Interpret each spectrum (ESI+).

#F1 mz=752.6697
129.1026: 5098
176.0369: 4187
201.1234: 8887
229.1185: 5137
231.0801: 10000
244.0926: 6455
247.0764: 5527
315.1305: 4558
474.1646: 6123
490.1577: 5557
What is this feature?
By mass alone: 129.1026 C6H13N2O+. Eluted at 7.3 min.

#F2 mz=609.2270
155.0865: 2163
155.1208: 3704
183.0759: 3225
199.0723: 5151
200.1385: 1947 [C9H18N3O2+]
266.1463: 5430
284.1627: 2227
381.1396: 4028
466.2272: 10000
467.2310: 3337
What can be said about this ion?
Ion C22H38N6O12P+, likely [M+H]+ of C22H37N6O12P; structure open. Eluted at 6.3 min.

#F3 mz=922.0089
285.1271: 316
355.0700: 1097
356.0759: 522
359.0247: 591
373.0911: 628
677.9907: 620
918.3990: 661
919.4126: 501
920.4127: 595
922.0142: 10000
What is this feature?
Likely siloxane background ion. This scan alone may not settle the call. Eluted at 10.3 min.

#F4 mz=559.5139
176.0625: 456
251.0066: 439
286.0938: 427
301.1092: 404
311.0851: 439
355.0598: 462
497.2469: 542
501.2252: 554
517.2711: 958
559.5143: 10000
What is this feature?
The ion is C34H68N2NaO2+. This ion alone may not settle the call. Eluted at 9.3 min.

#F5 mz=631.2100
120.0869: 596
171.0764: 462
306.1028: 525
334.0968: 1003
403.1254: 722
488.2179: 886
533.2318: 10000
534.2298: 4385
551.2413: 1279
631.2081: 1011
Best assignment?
Losses from the precursor: HPO3 to 551.2413, H3PO4 to 533.2318. Eluted at 6.6 min.

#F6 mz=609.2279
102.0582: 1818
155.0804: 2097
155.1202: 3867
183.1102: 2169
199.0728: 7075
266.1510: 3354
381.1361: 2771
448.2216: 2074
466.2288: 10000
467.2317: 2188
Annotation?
Ion C22H38N6O12P+, likely [M+H]+ of C22H37N6O12P; structure open. Eluted at 5.8 min.

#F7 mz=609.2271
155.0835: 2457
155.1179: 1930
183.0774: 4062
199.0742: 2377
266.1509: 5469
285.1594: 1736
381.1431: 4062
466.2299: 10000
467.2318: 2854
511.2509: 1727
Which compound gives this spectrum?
Losses from the precursor: H3PO4 to 511.2509. By mass alone: 155.1179 C8H15N2O+. Eluted at 7.4 min.

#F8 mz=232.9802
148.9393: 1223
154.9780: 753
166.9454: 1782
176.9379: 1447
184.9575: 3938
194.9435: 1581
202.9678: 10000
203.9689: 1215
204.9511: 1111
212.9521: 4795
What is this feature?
Likely inorganic or metal-containing ion. Eluted at 4.0 min.

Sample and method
Instrument: maXis
Method: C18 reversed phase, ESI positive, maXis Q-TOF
Run type: blank
Data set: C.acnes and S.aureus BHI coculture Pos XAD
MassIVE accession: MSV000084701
